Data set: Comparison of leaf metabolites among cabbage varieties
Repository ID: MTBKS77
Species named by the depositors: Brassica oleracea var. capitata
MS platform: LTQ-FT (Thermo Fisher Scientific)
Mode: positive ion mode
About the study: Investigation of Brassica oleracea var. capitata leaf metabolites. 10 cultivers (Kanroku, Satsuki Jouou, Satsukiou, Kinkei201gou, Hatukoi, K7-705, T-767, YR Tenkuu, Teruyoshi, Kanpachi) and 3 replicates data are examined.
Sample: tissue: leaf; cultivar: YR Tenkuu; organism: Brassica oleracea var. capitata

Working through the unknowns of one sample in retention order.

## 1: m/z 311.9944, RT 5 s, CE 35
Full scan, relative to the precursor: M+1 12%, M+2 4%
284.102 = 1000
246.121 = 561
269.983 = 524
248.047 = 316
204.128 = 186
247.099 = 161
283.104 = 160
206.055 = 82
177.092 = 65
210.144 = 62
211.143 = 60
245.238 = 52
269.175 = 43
Likely inorganic or metal-containing ion. A better scan would help confirm this.

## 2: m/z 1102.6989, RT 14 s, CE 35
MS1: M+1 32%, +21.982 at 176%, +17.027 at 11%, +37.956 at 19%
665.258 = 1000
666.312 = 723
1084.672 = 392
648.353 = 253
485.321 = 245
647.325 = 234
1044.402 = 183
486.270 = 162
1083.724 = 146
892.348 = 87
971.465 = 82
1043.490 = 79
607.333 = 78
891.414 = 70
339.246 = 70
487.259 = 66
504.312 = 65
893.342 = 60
[M+H]+ of C60H92N8O11; a weak lead is Aureobasidin A, CCC(C)C1NC(=O)C2CCCN2C(=O)C(Cc2ccccc2)N(C)C(=O)C(Cc2ccccc2)NC(=O)C(C(C)C)N(C)C(=O)C(C(C)CC)OC(=O)C(C(C)(C)O)N(C)C(=O)C(CC(C)C)NC(=O)C(C(C)C)N(C)C1=O or something close to it. The selected precursor is its M+1 isotope peak.

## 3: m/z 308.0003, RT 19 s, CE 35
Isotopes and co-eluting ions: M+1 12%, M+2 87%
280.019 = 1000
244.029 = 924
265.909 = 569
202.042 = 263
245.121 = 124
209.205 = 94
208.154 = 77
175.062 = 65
Likely inorganic or metal-containing ion. A better scan would help confirm this.

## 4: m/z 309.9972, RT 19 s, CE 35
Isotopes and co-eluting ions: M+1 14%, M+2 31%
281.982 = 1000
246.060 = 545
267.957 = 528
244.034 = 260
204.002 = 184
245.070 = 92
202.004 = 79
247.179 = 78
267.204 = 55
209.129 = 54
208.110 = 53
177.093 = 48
Likely inorganic or metal-containing ion. A better scan would help confirm this.

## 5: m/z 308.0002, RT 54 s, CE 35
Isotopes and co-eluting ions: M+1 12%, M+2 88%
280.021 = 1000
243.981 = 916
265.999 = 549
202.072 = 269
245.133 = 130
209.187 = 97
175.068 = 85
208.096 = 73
Likely inorganic or metal-containing ion. A better scan would help confirm this.

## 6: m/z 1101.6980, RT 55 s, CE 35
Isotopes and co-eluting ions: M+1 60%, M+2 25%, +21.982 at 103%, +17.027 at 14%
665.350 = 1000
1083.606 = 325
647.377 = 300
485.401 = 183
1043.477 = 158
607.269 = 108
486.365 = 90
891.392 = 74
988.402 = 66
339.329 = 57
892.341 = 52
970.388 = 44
[M+H]+ of C60H92N8O11; a weak lead is Aureobasidin A, CCC(C)C1NC(=O)C2CCCN2C(=O)C(Cc2ccccc2)N(C)C(=O)C(Cc2ccccc2)NC(=O)C(C(C)C)N(C)C(=O)C(C(C)CC)OC(=O)C(C(C)(C)O)N(C)C(=O)C(CC(C)C)NC(=O)C(C(C)C)N(C)C1=O or something close to it. A better scan would help confirm this.
Candidates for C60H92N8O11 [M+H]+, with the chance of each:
52% Aureobasidin A, CCC(C)C1NC(=O)C2CCCN2C(=O)C(Cc2ccccc2)N(C)C(=O)C(Cc2ccccc2)NC(=O)C(C(C)C)N(C)C(=O)C(C(C)CC)OC(=O)C(C(C)(C)O)N(C)C(=O)C(CC(C)C)NC(=O)C(C(C)C)N(C)C1=O
3% CCC(C)C1OC(=O)C(C(C)(C)O)N(C)C(=O)C(CC(C)C)NC(=O)C(C(C)C)N(C)C(=O)C(CC(C)C)NC(=O)C2CCCN2C(=O)C(Cc2ccccc2)N(C)C(=O)C(Cc2ccccc2)NC(=O)C(C(C)C)N(C)C1=O
45% something else

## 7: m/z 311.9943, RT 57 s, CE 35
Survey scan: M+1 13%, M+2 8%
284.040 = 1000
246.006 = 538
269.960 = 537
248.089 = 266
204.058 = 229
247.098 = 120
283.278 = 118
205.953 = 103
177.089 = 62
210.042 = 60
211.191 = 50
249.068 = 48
Likely inorganic or metal-containing ion. A better scan would help confirm this.

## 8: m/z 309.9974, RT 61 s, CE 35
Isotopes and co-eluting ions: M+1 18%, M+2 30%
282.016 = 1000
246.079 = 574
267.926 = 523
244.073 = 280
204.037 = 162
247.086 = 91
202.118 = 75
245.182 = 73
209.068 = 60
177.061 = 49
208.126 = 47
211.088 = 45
Likely inorganic or metal-containing ion. A better scan would help confirm this.

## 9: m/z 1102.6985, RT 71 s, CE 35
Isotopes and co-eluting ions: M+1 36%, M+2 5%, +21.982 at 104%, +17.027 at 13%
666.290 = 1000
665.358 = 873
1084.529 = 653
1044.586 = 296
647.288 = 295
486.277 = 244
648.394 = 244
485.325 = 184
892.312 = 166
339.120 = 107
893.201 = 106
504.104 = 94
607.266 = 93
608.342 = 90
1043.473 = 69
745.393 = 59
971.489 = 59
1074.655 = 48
[M+H]+ of C60H92N8O11; a weak lead is Aureobasidin A, CCC(C)C1NC(=O)C2CCCN2C(=O)C(Cc2ccccc2)N(C)C(=O)C(Cc2ccccc2)NC(=O)C(C(C)C)N(C)C(=O)C(C(C)CC)OC(=O)C(C(C)(C)O)N(C)C(=O)C(CC(C)C)NC(=O)C(C(C)C)N(C)C1=O or something close to it. The selected precursor is its M+1 isotope peak.

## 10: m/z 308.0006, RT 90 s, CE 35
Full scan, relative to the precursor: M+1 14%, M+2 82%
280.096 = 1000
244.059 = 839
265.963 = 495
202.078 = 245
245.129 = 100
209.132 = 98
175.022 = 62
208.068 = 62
Likely inorganic or metal-containing ion. A better scan would help confirm this.

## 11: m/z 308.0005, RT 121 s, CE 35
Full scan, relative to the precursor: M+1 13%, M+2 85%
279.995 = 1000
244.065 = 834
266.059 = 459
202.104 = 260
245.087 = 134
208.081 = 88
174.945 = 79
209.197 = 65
Likely inorganic or metal-containing ion. A better scan would help confirm this.

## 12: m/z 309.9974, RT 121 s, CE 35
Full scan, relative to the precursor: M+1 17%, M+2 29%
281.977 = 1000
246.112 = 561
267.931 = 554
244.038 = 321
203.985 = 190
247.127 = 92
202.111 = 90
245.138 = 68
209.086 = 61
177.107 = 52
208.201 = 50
Likely inorganic or metal-containing ion. A better scan would help confirm this.

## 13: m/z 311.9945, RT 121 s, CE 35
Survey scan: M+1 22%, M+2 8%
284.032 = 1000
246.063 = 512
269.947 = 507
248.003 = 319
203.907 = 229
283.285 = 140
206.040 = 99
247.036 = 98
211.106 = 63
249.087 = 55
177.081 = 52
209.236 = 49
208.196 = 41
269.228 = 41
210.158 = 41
Likely inorganic or metal-containing ion. A better scan would help confirm this.

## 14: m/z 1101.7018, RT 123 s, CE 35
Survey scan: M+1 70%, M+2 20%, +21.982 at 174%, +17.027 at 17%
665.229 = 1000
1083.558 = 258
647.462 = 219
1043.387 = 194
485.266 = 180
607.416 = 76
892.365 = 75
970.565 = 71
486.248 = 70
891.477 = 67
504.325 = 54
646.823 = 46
[M+H]+ of C60H92N8O11; a weak lead is Aureobasidin A, CCC(C)C1NC(=O)C2CCCN2C(=O)C(Cc2ccccc2)N(C)C(=O)C(Cc2ccccc2)NC(=O)C(C(C)C)N(C)C(=O)C(C(C)CC)OC(=O)C(C(C)(C)O)N(C)C(=O)C(CC(C)C)NC(=O)C(C(C)C)N(C)C1=O or something close to it. A better scan would help confirm this.
Peak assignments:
665.229: C30H33N8O10+
970.565: C53H76N7O10+
Candidates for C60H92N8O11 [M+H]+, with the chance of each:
52% Aureobasidin A, CCC(C)C1NC(=O)C2CCCN2C(=O)C(Cc2ccccc2)N(C)C(=O)C(Cc2ccccc2)NC(=O)C(C(C)C)N(C)C(=O)C(C(C)CC)OC(=O)C(C(C)(C)O)N(C)C(=O)C(CC(C)C)NC(=O)C(C(C)C)N(C)C1=O
8% CCC(C)C1OC(=O)C(C(C)(C)O)N(C)C(=O)C(CC(C)C)NC(=O)C(C(C)C)N(C)C(=O)C(CC(C)C)NC(=O)C2CCCN2C(=O)C(Cc2ccccc2)N(C)C(=O)C(Cc2ccccc2)NC(=O)C(C(C)C)N(C)C1=O
3% CCC(C)C1NC(=O)C2CCCN2C(=O)C(Cc2ccccc2)N(C)C(=O)C(Cc2ccccc2)NC(=O)C(C(C)C)N(C)C(=O)C(C(C)CC)OC(=O)C(C(O)CC)N(C)C(=O)C(CC(C)C)NC(=O)C(C(C)C)N(C)C1=O
37% something else

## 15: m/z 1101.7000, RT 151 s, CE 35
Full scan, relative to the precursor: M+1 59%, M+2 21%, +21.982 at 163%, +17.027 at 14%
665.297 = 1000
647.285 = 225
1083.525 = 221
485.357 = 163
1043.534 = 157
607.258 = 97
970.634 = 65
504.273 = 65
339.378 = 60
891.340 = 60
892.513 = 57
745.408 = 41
[M+H]+ of C60H92N8O11; a weak lead is Aureobasidin A, CCC(C)C1NC(=O)C2CCCN2C(=O)C(Cc2ccccc2)N(C)C(=O)C(Cc2ccccc2)NC(=O)C(C(C)C)N(C)C(=O)C(C(C)CC)OC(=O)C(C(C)(C)O)N(C)C(=O)C(CC(C)C)NC(=O)C(C(C)C)N(C)C1=O or something close to it. A better scan would help confirm this.
Candidates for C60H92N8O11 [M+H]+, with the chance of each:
52% Aureobasidin A, CCC(C)C1NC(=O)C2CCCN2C(=O)C(Cc2ccccc2)N(C)C(=O)C(Cc2ccccc2)NC(=O)C(C(C)C)N(C)C(=O)C(C(C)CC)OC(=O)C(C(C)(C)O)N(C)C(=O)C(CC(C)C)NC(=O)C(C(C)C)N(C)C1=O
9% CCC(C)C1OC(=O)C(C(C)(C)O)N(C)C(=O)C(CC(C)C)NC(=O)C(C(C)C)N(C)C(=O)C(CC(C)C)NC(=O)C2CCCN2C(=O)C(Cc2ccccc2)N(C)C(=O)C(Cc2ccccc2)NC(=O)C(C(C)C)N(C)C1=O
5% CCC(C)C1NC(=O)C2CCCN2C(=O)C(Cc2ccccc2)N(C)C(=O)C(Cc2ccccc2)NC(=O)C(C(C)C)N(C)C(=O)C(C(C)CC)OC(=O)C(C(O)CC)N(C)C(=O)C(CC(C)C)NC(=O)C(C(C)C)N(C)C1=O
4% CCC(C)C1N=C(O)C2CCCN2C(=O)C(C(O)c2ccccc2)N(C)C(=O)C(Cc2ccccc2)N=C(O)C(C(C)C)N(C)C(=O)C(C(C)CC)OC(=O)C(C(C)C)N(C)C(=O)C(CC(C)C)N=C(O)C(C(C)C)N(C)C1=O
30% something else

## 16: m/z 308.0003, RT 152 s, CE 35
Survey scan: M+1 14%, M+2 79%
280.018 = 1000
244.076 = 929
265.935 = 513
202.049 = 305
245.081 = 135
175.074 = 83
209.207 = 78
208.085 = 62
Likely inorganic or metal-containing ion. A better scan would help confirm this.

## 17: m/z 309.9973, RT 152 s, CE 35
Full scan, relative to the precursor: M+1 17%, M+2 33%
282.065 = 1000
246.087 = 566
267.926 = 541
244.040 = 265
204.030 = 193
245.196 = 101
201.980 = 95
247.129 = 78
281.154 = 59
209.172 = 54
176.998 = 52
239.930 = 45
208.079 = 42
Likely inorganic or metal-containing ion. A better scan would help confirm this.

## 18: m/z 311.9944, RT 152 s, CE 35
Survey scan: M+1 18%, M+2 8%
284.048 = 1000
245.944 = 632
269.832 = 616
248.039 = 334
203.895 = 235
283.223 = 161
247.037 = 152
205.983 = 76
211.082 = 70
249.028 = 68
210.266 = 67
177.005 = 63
Likely inorganic or metal-containing ion. A better scan would help confirm this.

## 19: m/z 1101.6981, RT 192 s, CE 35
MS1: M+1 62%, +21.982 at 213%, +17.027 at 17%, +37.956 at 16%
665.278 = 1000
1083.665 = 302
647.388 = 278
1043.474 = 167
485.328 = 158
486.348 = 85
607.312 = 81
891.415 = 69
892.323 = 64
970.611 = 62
[M+H]+ of C60H92N8O11; a weak lead is Aureobasidin A, CCC(C)C1NC(=O)C2CCCN2C(=O)C(Cc2ccccc2)N(C)C(=O)C(Cc2ccccc2)NC(=O)C(C(C)C)N(C)C(=O)C(C(C)CC)OC(=O)C(C(C)(C)O)N(C)C(=O)C(CC(C)C)NC(=O)C(C(C)C)N(C)C1=O or something close to it. A better scan would help confirm this.
Peak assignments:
665.278: C34H41N4O10+
Candidates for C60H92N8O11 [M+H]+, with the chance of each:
52% Aureobasidin A, CCC(C)C1NC(=O)C2CCCN2C(=O)C(Cc2ccccc2)N(C)C(=O)C(Cc2ccccc2)NC(=O)C(C(C)C)N(C)C(=O)C(C(C)CC)OC(=O)C(C(C)(C)O)N(C)C(=O)C(CC(C)C)NC(=O)C(C(C)C)N(C)C1=O
9% CCC(C)C1OC(=O)C(C(C)(C)O)N(C)C(=O)C(CC(C)C)NC(=O)C(C(C)C)N(C)C(=O)C(CC(C)C)NC(=O)C2CCCN2C(=O)C(Cc2ccccc2)N(C)C(=O)C(Cc2ccccc2)NC(=O)C(C(C)C)N(C)C1=O
5% CCC(C)C1N=C(O)C2CCCN2C(=O)C(C(O)c2ccccc2)N(C)C(=O)C(Cc2ccccc2)N=C(O)C(C(C)C)N(C)C(=O)C(C(C)CC)OC(=O)C(C(C)C)N(C)C(=O)C(CC(C)C)N=C(O)C(C(C)C)N(C)C1=O
4% CCC(C)C1NC(=O)C2CCCN2C(=O)C(Cc2ccccc2)N(C)C(=O)C(Cc2ccccc2)NC(=O)C(C(C)C)N(C)C(=O)C(C(C)CC)OC(=O)C(C(O)CC)N(C)C(=O)C(CC(C)C)NC(=O)C(C(C)C)N(C)C1=O
3% CCC(C)C1NC(=O)C2CCCN2C(=O)C(Cc2ccccc2)N(C)C(=O)C(Cc2ccccc2)NC(=O)C(C(C)C)N(C)C(=O)C(C(C)CC)OC(=O)C(C(C)CO)N(C)C(=O)C(CC(C)C)NC(=O)C(C(C)C)N(C)C1=O
27% something else

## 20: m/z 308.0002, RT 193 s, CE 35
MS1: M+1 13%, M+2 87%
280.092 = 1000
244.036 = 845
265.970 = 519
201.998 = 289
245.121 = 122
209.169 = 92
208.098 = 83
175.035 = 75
Likely inorganic or metal-containing ion. A better scan would help confirm this.

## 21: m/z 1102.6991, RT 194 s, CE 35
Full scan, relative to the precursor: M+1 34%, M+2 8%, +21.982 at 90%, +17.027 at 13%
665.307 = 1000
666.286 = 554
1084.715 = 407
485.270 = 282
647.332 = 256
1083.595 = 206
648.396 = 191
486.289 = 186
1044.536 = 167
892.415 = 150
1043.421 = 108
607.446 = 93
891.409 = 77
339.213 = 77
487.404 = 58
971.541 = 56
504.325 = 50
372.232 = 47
[M+H]+ of C60H92N8O11; a weak lead is Aureobasidin A, CCC(C)C1NC(=O)C2CCCN2C(=O)C(Cc2ccccc2)N(C)C(=O)C(Cc2ccccc2)NC(=O)C(C(C)C)N(C)C(=O)C(C(C)CC)OC(=O)C(C(C)(C)O)N(C)C(=O)C(CC(C)C)NC(=O)C(C(C)C)N(C)C1=O or something close to it. The selected precursor is its M+1 isotope peak.

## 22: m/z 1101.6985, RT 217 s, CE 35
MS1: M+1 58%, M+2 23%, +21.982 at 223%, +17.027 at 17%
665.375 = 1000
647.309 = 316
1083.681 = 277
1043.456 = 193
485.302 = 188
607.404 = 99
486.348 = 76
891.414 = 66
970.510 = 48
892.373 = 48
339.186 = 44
[M+H]+ of C60H92N8O11; a weak lead is Aureobasidin A, CCC(C)C1NC(=O)C2CCCN2C(=O)C(Cc2ccccc2)N(C)C(=O)C(Cc2ccccc2)NC(=O)C(C(C)C)N(C)C(=O)C(C(C)CC)OC(=O)C(C(C)(C)O)N(C)C(=O)C(CC(C)C)NC(=O)C(C(C)C)N(C)C1=O or something close to it. A better scan would help confirm this.
Peak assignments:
1083.681: C60H91N8O10+ (H2O lost)
Candidates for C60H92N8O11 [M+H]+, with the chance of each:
52% Aureobasidin A, CCC(C)C1NC(=O)C2CCCN2C(=O)C(Cc2ccccc2)N(C)C(=O)C(Cc2ccccc2)NC(=O)C(C(C)C)N(C)C(=O)C(C(C)CC)OC(=O)C(C(C)(C)O)N(C)C(=O)C(CC(C)C)NC(=O)C(C(C)C)N(C)C1=O
6% CCC(C)C1OC(=O)C(C(C)(C)O)N(C)C(=O)C(CC(C)C)NC(=O)C(C(C)C)N(C)C(=O)C(CC(C)C)NC(=O)C2CCCN2C(=O)C(Cc2ccccc2)N(C)C(=O)C(Cc2ccccc2)NC(=O)C(C(C)C)N(C)C1=O
42% something else

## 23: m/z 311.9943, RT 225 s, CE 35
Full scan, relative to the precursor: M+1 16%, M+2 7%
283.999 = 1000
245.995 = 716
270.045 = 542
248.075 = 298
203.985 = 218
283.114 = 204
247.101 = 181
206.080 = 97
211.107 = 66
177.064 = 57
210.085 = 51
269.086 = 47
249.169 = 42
Likely inorganic or metal-containing ion. A better scan would help confirm this.

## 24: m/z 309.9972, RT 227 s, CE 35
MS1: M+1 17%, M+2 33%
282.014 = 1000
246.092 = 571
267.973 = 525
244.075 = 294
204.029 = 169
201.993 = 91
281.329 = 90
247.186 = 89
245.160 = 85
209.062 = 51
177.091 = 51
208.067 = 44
Likely inorganic or metal-containing ion. A better scan would help confirm this.

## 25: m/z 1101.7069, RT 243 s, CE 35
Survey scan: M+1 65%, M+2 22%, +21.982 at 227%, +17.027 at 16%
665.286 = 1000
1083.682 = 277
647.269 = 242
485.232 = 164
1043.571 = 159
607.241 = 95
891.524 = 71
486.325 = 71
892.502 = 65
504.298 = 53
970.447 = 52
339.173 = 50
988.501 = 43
[M+H]+ of C60H92N8O11; a weak lead is Aureobasidin A, CCC(C)C1NC(=O)C2CCCN2C(=O)C(Cc2ccccc2)N(C)C(=O)C(Cc2ccccc2)NC(=O)C(C(C)C)N(C)C(=O)C(C(C)CC)OC(=O)C(C(C)(C)O)N(C)C(=O)C(CC(C)C)NC(=O)C(C(C)C)N(C)C1=O or something close to it. A better scan would help confirm this.
Peak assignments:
891.524: C48H71N6O10+
892.502: C48H70N5O11+
1083.682: C60H91N8O10+ (H2O lost)
Candidates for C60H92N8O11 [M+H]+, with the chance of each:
52% Aureobasidin A, CCC(C)C1NC(=O)C2CCCN2C(=O)C(Cc2ccccc2)N(C)C(=O)C(Cc2ccccc2)NC(=O)C(C(C)C)N(C)C(=O)C(C(C)CC)OC(=O)C(C(C)(C)O)N(C)C(=O)C(CC(C)C)NC(=O)C(C(C)C)N(C)C1=O
3% CCC(C)C1OC(=O)C(C(C)(C)O)N(C)C(=O)C(CC(C)C)NC(=O)C(C(C)C)N(C)C(=O)C(CC(C)C)NC(=O)C2CCCN2C(=O)C(Cc2ccccc2)N(C)C(=O)C(Cc2ccccc2)NC(=O)C(C(C)C)N(C)C1=O
45% something else
